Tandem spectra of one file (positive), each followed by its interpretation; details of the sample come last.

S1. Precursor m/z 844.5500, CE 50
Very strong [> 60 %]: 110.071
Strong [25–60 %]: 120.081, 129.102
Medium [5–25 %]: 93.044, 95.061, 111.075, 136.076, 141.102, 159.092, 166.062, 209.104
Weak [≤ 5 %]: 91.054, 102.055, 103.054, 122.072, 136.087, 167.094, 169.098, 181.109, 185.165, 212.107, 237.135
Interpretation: By mass alone: 159.092 C10H11N2+, 141.102 C7H13N2O+, 136.076 C8H10NO+, 129.102 C6H13N2O+, 120.081 C8H10N+, 110.071 C5H8N3+, 95.061 C5H7N2+, 93.044 C5H5N2+. Possible markers: 120.081 (phenylalanine immonium), 110.071 (histidine immonium). No confident formula. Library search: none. The spectrum may be mixed. tR 15.6 min.

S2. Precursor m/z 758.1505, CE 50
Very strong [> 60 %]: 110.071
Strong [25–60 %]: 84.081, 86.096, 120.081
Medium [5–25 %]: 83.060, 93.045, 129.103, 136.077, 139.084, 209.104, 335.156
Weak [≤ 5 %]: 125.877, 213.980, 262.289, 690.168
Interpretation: By mass alone: 120.081 C8H10N+, 110.071 C5H8N3+, 93.045 C5H5N2+, 86.096 C5H12N+, 84.081 C5H10N+, 83.060 C4H7N2+. Possible markers: 120.081 (phenylalanine immonium), 110.071 (histidine immonium), 86.096 (leucine or isoleucine immonium). No confident formula. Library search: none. The spectrum may be mixed. tR 15.6 min.

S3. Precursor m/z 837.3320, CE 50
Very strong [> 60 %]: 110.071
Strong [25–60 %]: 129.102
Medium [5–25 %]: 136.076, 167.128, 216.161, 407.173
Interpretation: By mass alone: 129.102 C6H13N2O+, 110.071 C5H8N3+. Possible markers: 110.071 (histidine immonium). No confident formula. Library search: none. The spectrum may be mixed. tR 15.6 min.

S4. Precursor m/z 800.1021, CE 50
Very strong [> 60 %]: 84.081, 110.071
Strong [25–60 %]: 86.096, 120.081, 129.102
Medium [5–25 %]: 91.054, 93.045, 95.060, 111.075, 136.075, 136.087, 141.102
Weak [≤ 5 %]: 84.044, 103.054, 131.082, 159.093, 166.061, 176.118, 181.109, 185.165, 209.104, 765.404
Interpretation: By mass alone: 141.102 C7H13N2O+, 136.087 C7H10N3+, 136.075 C8H10NO+, 129.102 C6H13N2O+, 120.081 C8H10N+, 110.071 C5H8N3+, 95.060 C5H7N2+, 93.045 C5H5N2+, 91.054 C7H7+, 86.096 C5H12N+, 84.081 C5H10N+. Possible markers: 120.081 (phenylalanine immonium), 110.071 (histidine immonium), 86.096 (leucine or isoleucine immonium). No confident formula. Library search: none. The spectrum may be mixed. tR 15.6 min.

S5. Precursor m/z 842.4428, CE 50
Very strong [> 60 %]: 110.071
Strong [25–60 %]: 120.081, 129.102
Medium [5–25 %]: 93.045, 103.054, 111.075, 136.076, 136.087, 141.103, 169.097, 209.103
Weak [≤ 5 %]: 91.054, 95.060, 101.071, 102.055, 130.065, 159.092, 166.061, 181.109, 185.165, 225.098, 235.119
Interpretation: By mass alone: 169.097 C8H13N2O2+, 136.087 C7H10N3+, 136.076 C8H10NO+, 129.102 C6H13N2O+, 120.081 C8H10N+, 110.071 C5H8N3+, 103.054 C8H7+, 93.045 C5H5N2+. Possible markers: 120.081 (phenylalanine immonium), 110.071 (histidine immonium). No confident formula. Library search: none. The spectrum may be mixed. tR 15.6 min.

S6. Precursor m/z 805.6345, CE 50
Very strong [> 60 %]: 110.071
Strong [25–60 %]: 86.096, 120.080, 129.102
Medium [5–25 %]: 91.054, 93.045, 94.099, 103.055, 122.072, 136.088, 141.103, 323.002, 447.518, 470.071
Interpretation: By mass alone: 129.102 C6H13N2O+, 120.080 C8H10N+, 110.071 C5H8N3+, 103.055 C8H7+, 93.045 C5H5N2+, 91.054 C7H7+, 86.096 C5H12N+. Possible markers: 120.080 (phenylalanine immonium), 110.071 (histidine immonium), 86.096 (leucine or isoleucine immonium). No confident formula. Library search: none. The spectrum may be mixed. tR 15.6 min.

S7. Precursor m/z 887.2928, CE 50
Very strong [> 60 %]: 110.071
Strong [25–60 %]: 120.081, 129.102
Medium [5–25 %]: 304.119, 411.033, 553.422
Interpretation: By mass alone: 129.102 C6H13N2O+, 120.081 C8H10N+, 110.071 C5H8N3+. Possible markers: 120.081 (phenylalanine immonium), 110.071 (histidine immonium). No confident formula. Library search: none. The spectrum may be mixed. tR 15.6 min.

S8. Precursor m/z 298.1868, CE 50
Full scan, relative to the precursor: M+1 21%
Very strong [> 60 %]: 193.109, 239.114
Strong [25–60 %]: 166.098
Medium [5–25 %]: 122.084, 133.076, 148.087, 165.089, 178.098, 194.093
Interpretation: Tentative composition C13H24N5O3+. tR 15.6 min.
Chance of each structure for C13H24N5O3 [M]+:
- Diphthamide, C[N+](C)(C)C(CCc1nc(CC(N)C(=O)O)c[nH]1)C(N)=O (0.26)
- other (0.74)
Annotated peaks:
- m/z 239.114 C10H15N4O3+
- m/z 194.093 C9H12N3O2+
- m/z 193.109 C9H13N4O+
- m/z 178.098 C9H12N3O+
- m/z 166.098 C8H12N3O+
- m/z 165.089 C8H11N3O+•
- m/z 148.087 C8H10N3+
- m/z 133.076 C8H9N2+
- m/z 122.084 C7H10N2+•

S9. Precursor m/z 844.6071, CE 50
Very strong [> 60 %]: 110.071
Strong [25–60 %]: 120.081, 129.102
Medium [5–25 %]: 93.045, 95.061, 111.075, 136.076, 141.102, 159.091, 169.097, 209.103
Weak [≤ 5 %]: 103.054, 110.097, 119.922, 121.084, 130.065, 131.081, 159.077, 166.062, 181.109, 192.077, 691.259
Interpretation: By mass alone: 169.097 C8H13N2O2+, 159.091 C10H11N2+, 141.102 C7H13N2O+, 136.076 C8H10NO+, 129.102 C6H13N2O+, 120.081 C8H10N+, 110.071 C5H8N3+, 95.061 C5H7N2+, 93.045 C5H5N2+. Possible markers: 120.081 (phenylalanine immonium), 110.071 (histidine immonium). No confident formula. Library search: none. The spectrum may be mixed. tR 15.6 min.

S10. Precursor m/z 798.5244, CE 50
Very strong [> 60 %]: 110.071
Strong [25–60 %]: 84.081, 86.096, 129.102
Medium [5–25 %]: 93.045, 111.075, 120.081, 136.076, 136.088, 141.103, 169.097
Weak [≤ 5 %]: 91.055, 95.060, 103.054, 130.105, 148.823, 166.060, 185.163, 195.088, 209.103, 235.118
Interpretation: By mass alone: 169.097 C8H13N2O2+, 136.076 C8H10NO+, 129.102 C6H13N2O+, 120.081 C8H10N+, 110.071 C5H8N3+, 93.045 C5H5N2+, 86.096 C5H12N+, 84.081 C5H10N+. Possible markers: 120.081 (phenylalanine immonium), 110.071 (histidine immonium), 86.096 (leucine or isoleucine immonium). No confident formula. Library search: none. The spectrum may be mixed. tR 15.6 min.

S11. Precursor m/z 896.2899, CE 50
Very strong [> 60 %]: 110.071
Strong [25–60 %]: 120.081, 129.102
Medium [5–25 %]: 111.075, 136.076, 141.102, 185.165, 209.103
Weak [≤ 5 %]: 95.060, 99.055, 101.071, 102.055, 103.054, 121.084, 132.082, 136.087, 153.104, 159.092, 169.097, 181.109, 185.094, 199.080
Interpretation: By mass alone: 141.102 C7H13N2O+, 136.076 C8H10NO+, 129.102 C6H13N2O+, 120.081 C8H10N+, 110.071 C5H8N3+. Possible markers: 120.081 (phenylalanine immonium), 110.071 (histidine immonium). No confident formula. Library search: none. tR 15.6 min.

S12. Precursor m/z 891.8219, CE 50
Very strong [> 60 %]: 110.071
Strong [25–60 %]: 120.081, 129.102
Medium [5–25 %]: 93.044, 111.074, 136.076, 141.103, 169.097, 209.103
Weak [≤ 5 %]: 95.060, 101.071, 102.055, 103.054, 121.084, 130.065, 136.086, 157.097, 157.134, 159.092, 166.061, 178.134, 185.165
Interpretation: By mass alone: 169.097 C8H13N2O2+, 136.076 C8H10NO+, 129.102 C6H13N2O+, 120.081 C8H10N+, 110.071 C5H8N3+, 93.044 C5H5N2+. Possible markers: 120.081 (phenylalanine immonium), 110.071 (histidine immonium). No confident formula. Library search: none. The spectrum may be mixed. tR 15.6 min.

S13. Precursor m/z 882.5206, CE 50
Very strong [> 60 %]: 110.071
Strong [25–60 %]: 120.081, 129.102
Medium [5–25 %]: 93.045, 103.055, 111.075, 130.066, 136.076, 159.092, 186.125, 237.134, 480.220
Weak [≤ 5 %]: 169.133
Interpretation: By mass alone: 159.092 C10H11N2+, 136.076 C8H10NO+, 129.102 C6H13N2O+, 120.081 C8H10N+, 110.071 C5H8N3+, 103.055 C8H7+, 93.045 C5H5N2+. Possible markers: 136.076 (tyrosine immonium), 120.081 (phenylalanine immonium), 110.071 (histidine immonium). No confident formula. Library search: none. The spectrum may be mixed. tR 15.6 min.

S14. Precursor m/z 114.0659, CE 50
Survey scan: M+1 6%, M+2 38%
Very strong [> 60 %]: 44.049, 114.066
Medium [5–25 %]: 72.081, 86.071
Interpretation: [M+H]+ of C4H7N3O, probably Creatinine, CN1CC(=O)NC1=N. tR 15.7 min.
Chance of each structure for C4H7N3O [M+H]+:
- Creatinine, CN1CC(=O)NC1=N (0.87)
- other (0.13)
Annotated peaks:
- m/z 114.066 C4H8N3O+ (precursor)
- m/z 86.071 C3H8N3+
- m/z 44.049 C2H6N+

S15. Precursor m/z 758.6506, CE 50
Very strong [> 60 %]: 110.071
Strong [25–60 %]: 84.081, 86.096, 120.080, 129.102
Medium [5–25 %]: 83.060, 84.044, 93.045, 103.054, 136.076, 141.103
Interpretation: By mass alone: 129.102 C6H13N2O+, 120.080 C8H10N+, 110.071 C5H8N3+, 103.054 C8H7+, 93.045 C5H5N2+, 86.096 C5H12N+, 84.081 C5H10N+, 84.044 C4H6NO+, 83.060 C4H7N2+. Possible markers: 120.080 (phenylalanine immonium), 110.071 (histidine immonium), 86.096 (leucine or isoleucine immonium). No confident formula. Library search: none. tR 15.7 min.

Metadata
Species: Homo sapiens (uninfected)
MS platform: Thermo Orbitrap Exploris 240
Treatment: vehicle (DMSO)
Material: red blood cells
Time: 8 h
Health: uninfected
Sample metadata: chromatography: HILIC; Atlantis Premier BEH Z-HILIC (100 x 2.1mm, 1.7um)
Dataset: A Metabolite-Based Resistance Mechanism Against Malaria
